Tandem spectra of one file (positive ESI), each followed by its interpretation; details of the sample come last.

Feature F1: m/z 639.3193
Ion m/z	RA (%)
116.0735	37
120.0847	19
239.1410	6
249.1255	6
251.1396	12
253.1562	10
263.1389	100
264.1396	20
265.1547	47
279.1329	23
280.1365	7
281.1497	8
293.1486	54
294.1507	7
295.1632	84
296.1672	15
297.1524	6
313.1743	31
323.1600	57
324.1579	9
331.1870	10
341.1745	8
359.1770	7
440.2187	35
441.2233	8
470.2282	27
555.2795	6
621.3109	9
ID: Best ion formula, uncertain: C30H47N4O11+. Elutes at 207 s.
Chance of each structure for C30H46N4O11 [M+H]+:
CC(C)CC(NC(=O)C(NCC(=O)C(O)C(O)C(O)CO)C(C)O)C(=O)NC(Cc1ccccc1)C(=O)N1CCCC1C(=O)O (in silico), p=14%
none of these, p=86%

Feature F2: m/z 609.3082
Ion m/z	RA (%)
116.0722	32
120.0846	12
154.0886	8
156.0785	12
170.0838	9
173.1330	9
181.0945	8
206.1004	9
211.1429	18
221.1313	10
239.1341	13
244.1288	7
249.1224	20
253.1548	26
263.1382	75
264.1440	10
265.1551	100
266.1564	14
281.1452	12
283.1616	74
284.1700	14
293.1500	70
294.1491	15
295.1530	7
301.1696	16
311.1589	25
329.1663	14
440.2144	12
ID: Fragment formulas: 265.1551 C14H21N2O3+, 263.1382 C14H19N2O3+. Best ion formula, uncertain: C29H45N4O10+. Elutes at 210 s.

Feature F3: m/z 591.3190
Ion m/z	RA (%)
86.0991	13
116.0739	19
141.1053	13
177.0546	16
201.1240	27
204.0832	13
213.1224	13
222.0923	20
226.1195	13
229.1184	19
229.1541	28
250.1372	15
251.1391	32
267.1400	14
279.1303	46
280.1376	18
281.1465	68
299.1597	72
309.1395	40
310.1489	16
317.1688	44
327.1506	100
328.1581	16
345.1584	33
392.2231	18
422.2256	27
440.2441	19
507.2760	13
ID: Fragment formulas: 327.1506 C10H23N4O8+, 299.1597 C14H23N2O5+, 281.1465 C9H21N4O6+. Likely formula C26H46N4O11 ([M+H]+, ion C26H47N4O11+). Elutes at 210 s.

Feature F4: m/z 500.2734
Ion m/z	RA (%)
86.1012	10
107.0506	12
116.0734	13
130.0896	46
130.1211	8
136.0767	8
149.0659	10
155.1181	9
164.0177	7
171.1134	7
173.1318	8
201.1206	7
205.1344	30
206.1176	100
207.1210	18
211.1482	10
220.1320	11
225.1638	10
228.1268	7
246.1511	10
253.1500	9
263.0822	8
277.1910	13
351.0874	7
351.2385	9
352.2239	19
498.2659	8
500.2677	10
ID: Main product ions: 352.2239 C18H30N3O4+, 277.1910 C16H25N2O2+, 206.1176 C12H16NO2+, 205.1344 C12H17N2O+. Best ion formula, uncertain: C27H38N3O6+. Elutes at 210 s.
Chance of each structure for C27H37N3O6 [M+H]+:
O=C(CO)NCCCCN(CCCNC(=O)CCc1ccc(O)cc1)C(=O)CCc1ccc(O)cc1 (in silico), p=13%
none of these, p=87%

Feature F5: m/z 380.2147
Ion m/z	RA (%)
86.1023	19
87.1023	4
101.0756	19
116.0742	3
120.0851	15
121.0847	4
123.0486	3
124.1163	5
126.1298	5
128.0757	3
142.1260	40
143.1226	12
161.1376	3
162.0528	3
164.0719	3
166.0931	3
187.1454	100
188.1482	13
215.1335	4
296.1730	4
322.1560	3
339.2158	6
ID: Likely formula C19H29N3O5 ([M+H]+, ion C19H30N3O5+). Much of the strong signal is not assigned to this ion. Elutes at 211 s.

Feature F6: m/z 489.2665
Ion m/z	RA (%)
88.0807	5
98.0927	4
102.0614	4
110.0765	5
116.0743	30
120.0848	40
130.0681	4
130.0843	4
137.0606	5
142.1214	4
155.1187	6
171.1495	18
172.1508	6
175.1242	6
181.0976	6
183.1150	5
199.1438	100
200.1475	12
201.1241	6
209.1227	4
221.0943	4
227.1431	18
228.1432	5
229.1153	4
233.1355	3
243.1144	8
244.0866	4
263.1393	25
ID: Main product ions: 263.1393 C14H19N2O3+, 199.1438 C10H19N2O2+, 171.1495 C9H19N2O+. Best ion formula, uncertain: C25H37N4O6+. Elutes at 213 s.

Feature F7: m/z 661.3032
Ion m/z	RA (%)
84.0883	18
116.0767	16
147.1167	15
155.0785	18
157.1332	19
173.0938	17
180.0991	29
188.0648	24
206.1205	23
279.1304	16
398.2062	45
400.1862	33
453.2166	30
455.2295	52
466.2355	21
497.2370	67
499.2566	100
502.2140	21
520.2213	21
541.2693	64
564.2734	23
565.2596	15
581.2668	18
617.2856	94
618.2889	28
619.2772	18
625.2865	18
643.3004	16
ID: Mass differences fit H2O to 643.3004, 2 H2O to 625.2865, C6H10O5 to 499.2566. Small ions: 147.1167 C11H15+. No confident formula. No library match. Elutes at 216 s.

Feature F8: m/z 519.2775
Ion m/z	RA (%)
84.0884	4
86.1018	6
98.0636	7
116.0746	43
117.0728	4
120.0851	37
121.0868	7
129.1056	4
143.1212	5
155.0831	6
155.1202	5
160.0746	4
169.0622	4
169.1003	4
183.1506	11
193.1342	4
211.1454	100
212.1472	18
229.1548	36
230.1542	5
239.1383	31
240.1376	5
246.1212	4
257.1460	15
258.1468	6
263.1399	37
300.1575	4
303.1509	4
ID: Peaks explained: 263.1399 C14H19N2O3+, 229.1548 C11H21N2O3+, 211.1454 C11H19N2O2+. Likely formula C26H38N4O7 ([M+H]+, ion C26H39N4O7+). Likely class: Carboxylic acids and derivatives. Elutes at 217 s.

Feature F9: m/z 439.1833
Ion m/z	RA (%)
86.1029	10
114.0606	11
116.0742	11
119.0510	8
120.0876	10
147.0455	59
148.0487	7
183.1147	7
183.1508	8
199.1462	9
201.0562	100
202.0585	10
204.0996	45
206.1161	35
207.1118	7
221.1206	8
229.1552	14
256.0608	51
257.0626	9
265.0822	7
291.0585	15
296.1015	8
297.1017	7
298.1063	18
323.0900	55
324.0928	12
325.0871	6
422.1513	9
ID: Fragments: 323.0900 C19H15O5+, 298.1063 C17H16NO4+, 256.0608 C14H10NO4+, 201.0562 C12H9O3+, 183.1508 C10H19N2O+, 147.0455 C9H7O2+. Likely formula C24H26N2O6 ([M+H]+, ion C24H27N2O6+). Elutes at 218 s.

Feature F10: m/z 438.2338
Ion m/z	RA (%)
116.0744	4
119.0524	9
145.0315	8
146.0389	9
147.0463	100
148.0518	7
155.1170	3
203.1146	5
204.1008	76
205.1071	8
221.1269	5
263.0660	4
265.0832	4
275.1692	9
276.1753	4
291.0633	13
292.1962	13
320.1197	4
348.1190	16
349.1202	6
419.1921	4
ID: The ion is C25H32N3O4+. This scan alone may not settle the call. Much of the strong signal is not assigned to this ion. Elutes at 221 s.

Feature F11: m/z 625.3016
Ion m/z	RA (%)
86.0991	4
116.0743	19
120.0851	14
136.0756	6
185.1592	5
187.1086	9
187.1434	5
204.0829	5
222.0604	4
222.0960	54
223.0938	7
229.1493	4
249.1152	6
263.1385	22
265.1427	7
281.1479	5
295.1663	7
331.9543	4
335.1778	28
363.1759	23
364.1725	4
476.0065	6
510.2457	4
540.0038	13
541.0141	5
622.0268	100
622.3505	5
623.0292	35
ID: Best ion formula, uncertain: C29H45N4O11+. This scan alone may not settle the call. Much of the strong signal is not assigned to this ion. Elutes at 222 s.

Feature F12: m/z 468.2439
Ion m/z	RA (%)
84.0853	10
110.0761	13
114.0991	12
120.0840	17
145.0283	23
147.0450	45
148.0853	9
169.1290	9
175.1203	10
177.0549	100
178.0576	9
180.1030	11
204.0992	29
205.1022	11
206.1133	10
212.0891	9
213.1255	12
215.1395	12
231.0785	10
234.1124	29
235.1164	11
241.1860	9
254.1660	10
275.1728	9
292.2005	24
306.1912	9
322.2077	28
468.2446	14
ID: Peaks explained: 177.0549 C10H9O3+, 147.0450 C9H7O2+. Likely formula C26H33N3O5 ([M+H]+, ion C26H34N3O5+). Elutes at 223 s.
Chance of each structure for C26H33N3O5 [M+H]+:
COc1cc(C=CC(=O)NCCCNCCCCNC(=O)C=Cc2ccc(O)cc2)ccc1O, p=14%
COc1cc(C=CC(=O)NCCCCNCCCNC(=O)C=Cc2ccc(O)cc2)ccc1O, p=13%
COc1cc(C=CC(=O)N(CCCN)CCCCNC(=O)C=Cc2ccc(O)cc2)ccc1O, p=5%
COc1cc(C=CC(=O)N(CCCCN)CCCNC(=O)C=Cc2ccc(O)cc2)ccc1O, p=4%
none of these, p=64%

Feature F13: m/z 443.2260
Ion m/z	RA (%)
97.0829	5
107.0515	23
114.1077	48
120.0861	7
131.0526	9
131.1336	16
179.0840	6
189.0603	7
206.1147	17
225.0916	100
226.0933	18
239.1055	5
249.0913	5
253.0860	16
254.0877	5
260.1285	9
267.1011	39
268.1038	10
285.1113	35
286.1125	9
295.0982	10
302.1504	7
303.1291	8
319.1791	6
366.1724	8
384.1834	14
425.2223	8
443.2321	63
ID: Peaks explained: 267.1011 C17H15O3+, 225.0916 C15H13O2+, 206.1147 C7H16N3O4+. Likely formula C23H30N4O5 ([M+H]+, ion C23H31N4O5+). Elutes at 225 s.

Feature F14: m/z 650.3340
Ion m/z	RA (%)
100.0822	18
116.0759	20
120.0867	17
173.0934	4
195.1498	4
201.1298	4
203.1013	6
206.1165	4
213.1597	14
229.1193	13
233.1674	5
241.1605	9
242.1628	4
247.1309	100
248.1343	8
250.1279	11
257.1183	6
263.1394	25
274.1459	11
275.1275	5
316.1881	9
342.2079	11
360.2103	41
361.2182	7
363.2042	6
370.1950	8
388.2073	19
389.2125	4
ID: Fragments: 360.2103 C11H30N5O8+, 263.1394 C14H19N2O3+, 247.1309 C10H19N2O5+. Likely formula C31H47N5O10 ([M+H]+, ion C31H48N5O10+). Likely class: Carboxylic acids and derivatives. Elutes at 228 s.

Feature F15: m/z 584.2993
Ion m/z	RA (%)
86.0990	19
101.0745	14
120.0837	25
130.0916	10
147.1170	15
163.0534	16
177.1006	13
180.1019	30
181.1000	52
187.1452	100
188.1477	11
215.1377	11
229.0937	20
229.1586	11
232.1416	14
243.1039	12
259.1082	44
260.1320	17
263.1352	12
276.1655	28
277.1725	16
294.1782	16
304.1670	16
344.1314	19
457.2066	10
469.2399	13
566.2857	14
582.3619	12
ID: Small ions: 147.1170 C11H15+. No confident formula. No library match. Elutes at 231 s.

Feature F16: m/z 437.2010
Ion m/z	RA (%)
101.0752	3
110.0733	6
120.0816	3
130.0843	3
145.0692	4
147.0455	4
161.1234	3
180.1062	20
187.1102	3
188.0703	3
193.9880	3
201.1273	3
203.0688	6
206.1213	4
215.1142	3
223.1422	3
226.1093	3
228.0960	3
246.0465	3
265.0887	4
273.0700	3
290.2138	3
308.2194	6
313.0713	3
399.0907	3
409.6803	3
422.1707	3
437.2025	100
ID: The ion is C23H30N2NaO5+. This ion alone may not settle the call. Elutes at 234 s.

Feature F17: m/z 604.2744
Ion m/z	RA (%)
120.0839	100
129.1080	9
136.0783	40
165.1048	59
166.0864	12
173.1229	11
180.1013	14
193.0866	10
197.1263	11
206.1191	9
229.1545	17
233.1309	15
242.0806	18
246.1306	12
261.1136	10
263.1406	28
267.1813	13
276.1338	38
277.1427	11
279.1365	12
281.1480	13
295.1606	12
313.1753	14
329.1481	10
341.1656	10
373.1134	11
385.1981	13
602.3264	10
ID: Main product ions: 276.1338 C14H18N3O3+, 263.1406 C14H19N2O3+. Best ion formula, uncertain: C32H38N5O7+. Elutes at 236 s.

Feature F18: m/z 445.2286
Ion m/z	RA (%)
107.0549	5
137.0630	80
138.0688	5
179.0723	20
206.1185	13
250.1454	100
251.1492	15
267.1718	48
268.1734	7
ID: Assigned ions: 267.1718 C14H23N2O3+, 250.1454 C14H20NO3+. [M+H]+ of C24H32N2O6; best candidate, uncertain: JBIR-94, COc1cc(CCC(=O)NCCCCNC(=O)CCc2ccc(O)c(OC)c2)ccc1O. Likely class: Phenols. Elutes at 236 s.
Chance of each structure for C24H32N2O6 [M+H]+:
JBIR-94, COc1cc(CCC(=O)NCCCCNC(=O)CCc2ccc(O)c(OC)c2)ccc1O, p=66%
none of these, p=34%

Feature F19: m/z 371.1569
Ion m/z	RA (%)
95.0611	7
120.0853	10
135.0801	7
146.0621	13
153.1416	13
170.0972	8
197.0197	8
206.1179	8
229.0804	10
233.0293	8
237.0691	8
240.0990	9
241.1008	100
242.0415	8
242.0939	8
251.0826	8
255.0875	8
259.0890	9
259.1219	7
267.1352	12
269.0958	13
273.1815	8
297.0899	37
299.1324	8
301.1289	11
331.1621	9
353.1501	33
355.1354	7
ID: Mass differences fit H2O to 353.1501. Small ions: 170.0972 C12H12N+, 95.0611 C5H7N2+. No confident formula. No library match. Elutes at 237 s.

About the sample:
Sample origin: Mus musculus
Mass spectrometer: maXis 4G
Study design: Mice were gavaged with vehicle or bile acids (glycocholic, taurocholic, a mix of novel phenylalanocholic, leucocholic and tyrosocholic acids, and PLT). Feces, blood and gut and liver tissues were sampled to follow bile acid metabolism and distribution.
Treatment: taurocholic acid gavage
Material: feces
Time: time point 3
Extract: methanol-water (7:3)
Project: Bile acids gavage experiment
